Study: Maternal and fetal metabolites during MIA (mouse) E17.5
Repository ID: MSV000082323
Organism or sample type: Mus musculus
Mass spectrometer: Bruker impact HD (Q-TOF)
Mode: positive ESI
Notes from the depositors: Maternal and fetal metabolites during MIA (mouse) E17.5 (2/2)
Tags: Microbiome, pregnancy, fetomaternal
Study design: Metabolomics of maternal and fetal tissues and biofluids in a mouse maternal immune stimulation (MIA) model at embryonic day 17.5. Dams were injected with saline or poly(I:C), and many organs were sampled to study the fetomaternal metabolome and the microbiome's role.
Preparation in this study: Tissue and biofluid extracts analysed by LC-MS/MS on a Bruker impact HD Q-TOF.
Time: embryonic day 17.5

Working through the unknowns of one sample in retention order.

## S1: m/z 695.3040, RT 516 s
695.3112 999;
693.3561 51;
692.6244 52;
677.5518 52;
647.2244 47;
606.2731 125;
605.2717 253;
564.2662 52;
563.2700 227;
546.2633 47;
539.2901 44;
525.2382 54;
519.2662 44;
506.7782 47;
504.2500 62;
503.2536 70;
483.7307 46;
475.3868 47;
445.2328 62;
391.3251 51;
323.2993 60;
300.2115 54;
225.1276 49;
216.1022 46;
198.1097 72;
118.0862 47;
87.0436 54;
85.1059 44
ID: Fragments with one fitting formula: 118.0862 C5H12NO2+, 87.0436 C4H7O2+.

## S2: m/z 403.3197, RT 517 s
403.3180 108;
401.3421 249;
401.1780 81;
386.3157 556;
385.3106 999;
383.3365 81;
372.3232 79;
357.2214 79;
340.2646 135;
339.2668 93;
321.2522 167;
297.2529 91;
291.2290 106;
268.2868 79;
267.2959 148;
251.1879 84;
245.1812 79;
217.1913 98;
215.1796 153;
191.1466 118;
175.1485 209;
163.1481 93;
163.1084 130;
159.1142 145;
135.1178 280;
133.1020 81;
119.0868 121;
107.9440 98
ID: The ion is C26H43O3+.

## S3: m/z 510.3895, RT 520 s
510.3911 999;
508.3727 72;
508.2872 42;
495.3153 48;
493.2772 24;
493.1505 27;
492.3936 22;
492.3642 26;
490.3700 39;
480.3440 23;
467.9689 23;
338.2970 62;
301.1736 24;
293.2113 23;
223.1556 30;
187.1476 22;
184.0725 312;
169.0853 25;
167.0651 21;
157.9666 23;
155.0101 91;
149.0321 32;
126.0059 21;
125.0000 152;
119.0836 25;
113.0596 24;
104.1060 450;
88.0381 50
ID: Ion C26H57NO6P+, likely [M+H]+ of C26H56NO6P; structure open. Class: Glycerophospholipids. This scan alone may not settle the call. Confidence 0.90.
Peak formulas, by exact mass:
  m/z 510.3911 C26H57NO6P+ precursor
  m/z 480.3440 C24H51NO6P+
  m/z 187.1476 C14H19+
  m/z 184.0725 C5H15NO4P+
  m/z 169.0853 C9H13O3+
  m/z 155.0101 C3H8O5P+
  m/z 125.0000 C2H6O4P+
  m/z 113.0596 C6H9O2+
  m/z 104.1060 C5H14NO+

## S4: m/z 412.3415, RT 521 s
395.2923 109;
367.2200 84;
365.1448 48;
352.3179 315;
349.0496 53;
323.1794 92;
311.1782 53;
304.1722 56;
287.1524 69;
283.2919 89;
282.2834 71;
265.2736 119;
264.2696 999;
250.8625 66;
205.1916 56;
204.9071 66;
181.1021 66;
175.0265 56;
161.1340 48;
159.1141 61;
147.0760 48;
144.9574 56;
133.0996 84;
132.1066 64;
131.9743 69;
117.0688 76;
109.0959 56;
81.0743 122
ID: Ion formula probably C24H46NO4+.

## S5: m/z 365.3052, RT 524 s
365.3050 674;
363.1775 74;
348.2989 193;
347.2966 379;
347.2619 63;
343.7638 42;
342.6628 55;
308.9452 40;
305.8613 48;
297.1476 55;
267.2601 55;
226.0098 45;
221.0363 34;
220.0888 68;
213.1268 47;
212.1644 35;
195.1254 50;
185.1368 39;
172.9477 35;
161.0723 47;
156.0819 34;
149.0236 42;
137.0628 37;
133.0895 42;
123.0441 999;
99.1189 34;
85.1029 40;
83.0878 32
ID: Ion C23H41O3+, likely [M+H]+ of C23H40O3; structure open. This scan alone may not settle the call. Confidence 0.92.
Peak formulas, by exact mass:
  m/z 365.3050 C23H41O3+ precursor
  m/z 123.0441 C7H7O2+

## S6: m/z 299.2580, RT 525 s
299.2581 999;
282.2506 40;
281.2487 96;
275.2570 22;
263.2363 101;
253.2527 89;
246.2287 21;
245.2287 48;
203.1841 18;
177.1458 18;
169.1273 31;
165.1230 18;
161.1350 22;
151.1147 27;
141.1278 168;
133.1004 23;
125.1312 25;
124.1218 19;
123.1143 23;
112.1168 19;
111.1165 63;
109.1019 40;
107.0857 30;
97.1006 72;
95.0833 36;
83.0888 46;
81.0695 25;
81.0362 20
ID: Ion C18H35O3+, likely [M+H]+ of C18H34O3; structure open. Confidence 0.84.
Ranked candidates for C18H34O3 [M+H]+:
  10-Oxooctadecanoic acid, CCCCCCCCC(=O)CCCCCCCCC(=O)O 0.22
  FA 18:1+1O, CCCCCCCCC1OC1CCCCCCCC(=O)O 0.05
  something else 0.73
Peak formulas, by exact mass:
  m/z 299.2581 C18H35O3+ precursor
  m/z 263.2363 C18H31O+
  m/z 253.2527 C17H33O+
  m/z 141.1278 C9H17O+
  m/z 133.1004 C10H13+
  m/z 111.1165 C8H15+
  m/z 109.1019 C8H13+
  m/z 107.0857 C8H11+
  m/z 97.1006 C7H13+
  m/z 81.0695 C6H9+

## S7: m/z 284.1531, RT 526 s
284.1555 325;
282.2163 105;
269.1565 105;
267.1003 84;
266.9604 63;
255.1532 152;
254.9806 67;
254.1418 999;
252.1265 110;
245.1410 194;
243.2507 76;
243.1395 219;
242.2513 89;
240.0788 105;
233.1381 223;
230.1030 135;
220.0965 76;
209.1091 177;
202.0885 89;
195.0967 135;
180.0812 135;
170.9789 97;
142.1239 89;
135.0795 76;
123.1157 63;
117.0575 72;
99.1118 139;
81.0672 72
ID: Mass differences fit CH2O to 254.1418, CH4O to 252.1265.

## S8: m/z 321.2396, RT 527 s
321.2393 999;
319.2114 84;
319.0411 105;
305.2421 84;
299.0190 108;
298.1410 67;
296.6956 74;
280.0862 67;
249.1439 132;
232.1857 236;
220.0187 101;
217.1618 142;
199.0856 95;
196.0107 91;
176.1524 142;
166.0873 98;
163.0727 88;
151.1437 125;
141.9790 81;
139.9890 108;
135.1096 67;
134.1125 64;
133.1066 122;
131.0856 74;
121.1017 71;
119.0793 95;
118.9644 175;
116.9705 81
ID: The ion is C18H34NaO3+. Another ion of the same compound would help confirm this.

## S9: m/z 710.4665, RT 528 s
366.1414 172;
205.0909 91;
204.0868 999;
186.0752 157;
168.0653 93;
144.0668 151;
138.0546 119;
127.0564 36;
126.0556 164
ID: Fragments with one fitting formula: 168.0653 C8H10NO3+, 138.0546 C7H8NO2+.

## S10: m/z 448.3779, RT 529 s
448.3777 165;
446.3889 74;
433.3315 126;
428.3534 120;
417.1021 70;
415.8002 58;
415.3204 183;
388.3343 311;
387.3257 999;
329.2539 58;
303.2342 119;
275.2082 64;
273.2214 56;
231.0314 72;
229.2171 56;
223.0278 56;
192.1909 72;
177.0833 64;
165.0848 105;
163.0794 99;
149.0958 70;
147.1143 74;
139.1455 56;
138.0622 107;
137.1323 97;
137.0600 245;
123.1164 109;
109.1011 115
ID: Ion formula probably C28H50NO3+. Confidence 0.85.
Peak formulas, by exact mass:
  m/z 448.3777 C28H50NO3+ precursor
  m/z 388.3343 C26H44O2+•
  m/z 387.3257 C26H43O2+
  m/z 273.2214 C19H29O+
  m/z 149.0958 C10H13O+
  m/z 137.1323 C10H17+
  m/z 137.0600 C8H9O2+
  m/z 123.1164 C9H15+
  m/z 109.1011 C8H13+

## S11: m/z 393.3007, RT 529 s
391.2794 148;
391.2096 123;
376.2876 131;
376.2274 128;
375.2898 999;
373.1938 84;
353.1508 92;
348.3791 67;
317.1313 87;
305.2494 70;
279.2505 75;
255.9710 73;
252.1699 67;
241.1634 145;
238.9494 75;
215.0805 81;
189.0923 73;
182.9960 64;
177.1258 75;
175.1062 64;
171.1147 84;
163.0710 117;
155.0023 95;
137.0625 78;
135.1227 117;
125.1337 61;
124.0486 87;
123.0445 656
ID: Ion C24H41O4+, likely [M+H]+ of C24H40O4; structure open. This scan alone may not settle the call. Confidence 0.76.
Peak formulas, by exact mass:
  m/z 375.2898 C24H39O3+
  m/z 123.0445 C7H7O2+

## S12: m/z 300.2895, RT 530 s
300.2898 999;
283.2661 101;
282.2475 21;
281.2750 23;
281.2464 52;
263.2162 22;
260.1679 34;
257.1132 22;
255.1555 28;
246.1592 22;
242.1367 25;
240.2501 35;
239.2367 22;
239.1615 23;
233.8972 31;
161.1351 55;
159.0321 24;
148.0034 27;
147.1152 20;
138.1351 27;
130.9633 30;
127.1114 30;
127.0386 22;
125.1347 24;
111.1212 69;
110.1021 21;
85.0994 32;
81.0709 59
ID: The ion is C18H38NO2+.

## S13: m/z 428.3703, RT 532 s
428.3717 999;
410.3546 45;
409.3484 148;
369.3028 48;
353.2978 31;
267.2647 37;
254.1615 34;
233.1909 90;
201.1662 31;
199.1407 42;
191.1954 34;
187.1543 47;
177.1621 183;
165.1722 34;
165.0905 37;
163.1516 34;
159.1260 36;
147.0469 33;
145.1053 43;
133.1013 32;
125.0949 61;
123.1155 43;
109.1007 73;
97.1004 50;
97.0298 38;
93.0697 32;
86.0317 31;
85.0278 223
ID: Fragments with one fitting formula: 133.1013 C10H13+, 109.1007 C8H13+, 93.0697 C7H9+, 85.0278 C4H5O2+.

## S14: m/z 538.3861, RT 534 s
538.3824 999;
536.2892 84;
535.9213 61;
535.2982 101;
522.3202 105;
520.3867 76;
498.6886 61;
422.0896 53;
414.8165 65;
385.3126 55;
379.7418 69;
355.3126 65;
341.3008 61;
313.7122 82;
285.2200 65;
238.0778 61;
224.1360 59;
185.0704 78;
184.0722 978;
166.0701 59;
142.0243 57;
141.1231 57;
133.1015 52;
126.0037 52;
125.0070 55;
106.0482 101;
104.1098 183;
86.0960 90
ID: Fragments with one fitting formula: 133.1015 C10H13+, 86.0960 C5H12N+.

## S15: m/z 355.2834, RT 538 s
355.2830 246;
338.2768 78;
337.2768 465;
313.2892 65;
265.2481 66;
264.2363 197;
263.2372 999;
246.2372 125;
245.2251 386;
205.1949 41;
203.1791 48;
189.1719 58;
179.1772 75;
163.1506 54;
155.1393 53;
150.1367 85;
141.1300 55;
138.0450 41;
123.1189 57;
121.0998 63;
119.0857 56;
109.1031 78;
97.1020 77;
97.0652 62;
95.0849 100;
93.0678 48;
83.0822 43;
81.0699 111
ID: Likely the lipid MG 18:2 (C21H38O4, [M+H]+). Confidence 0.72.
Peak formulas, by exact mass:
  m/z 355.2830 C21H39O4+ precursor
  m/z 263.2372 C18H31O+
  m/z 205.1949 C15H25+
  m/z 119.0857 C9H11+
  m/z 97.1020 C7H13+
  m/z 97.0652 C6H9O+
  m/z 95.0849 C7H11+
  m/z 81.0699 C6H9+

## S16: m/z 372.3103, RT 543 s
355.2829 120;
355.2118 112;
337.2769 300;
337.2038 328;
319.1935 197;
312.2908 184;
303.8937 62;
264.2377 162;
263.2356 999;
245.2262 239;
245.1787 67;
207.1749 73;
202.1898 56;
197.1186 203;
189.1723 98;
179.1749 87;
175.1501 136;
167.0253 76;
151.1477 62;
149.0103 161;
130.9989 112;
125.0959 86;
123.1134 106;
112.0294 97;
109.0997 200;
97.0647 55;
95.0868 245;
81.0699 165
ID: The ion is C21H42NO4+. Another ion of the same compound would help confirm this.

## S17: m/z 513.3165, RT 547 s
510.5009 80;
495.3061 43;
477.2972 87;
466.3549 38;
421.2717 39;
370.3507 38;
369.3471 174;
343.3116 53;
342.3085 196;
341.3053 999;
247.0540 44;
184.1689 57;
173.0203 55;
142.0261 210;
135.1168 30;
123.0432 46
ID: A weak lead: LPG 18:0, C24H49O9P, [M+H]+. Confidence 0.63.
Peak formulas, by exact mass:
  m/z 495.3061 C24H48O8P+
  m/z 477.2972 C24H46O7P+
  m/z 341.3053 C21H41O3+
  m/z 173.0203 C3H10O6P+
  m/z 142.0261 C6H6O4+•
  m/z 123.0432 C7H7O2+

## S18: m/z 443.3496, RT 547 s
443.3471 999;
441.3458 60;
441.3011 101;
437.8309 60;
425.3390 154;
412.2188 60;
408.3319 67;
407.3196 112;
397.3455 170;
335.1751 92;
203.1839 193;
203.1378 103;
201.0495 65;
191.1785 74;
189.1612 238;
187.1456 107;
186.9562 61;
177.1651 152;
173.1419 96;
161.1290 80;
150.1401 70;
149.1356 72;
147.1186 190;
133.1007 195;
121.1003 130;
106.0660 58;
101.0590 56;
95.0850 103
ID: Ion formula probably C27H48NaO3+.

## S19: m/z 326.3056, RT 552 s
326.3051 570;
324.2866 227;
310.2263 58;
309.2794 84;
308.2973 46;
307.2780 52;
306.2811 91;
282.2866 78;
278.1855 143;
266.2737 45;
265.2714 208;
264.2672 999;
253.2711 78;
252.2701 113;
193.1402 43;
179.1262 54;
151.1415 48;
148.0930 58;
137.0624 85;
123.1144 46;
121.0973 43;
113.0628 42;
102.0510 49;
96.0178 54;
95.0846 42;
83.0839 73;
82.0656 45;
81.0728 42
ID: The ion is C20H40NO2+.
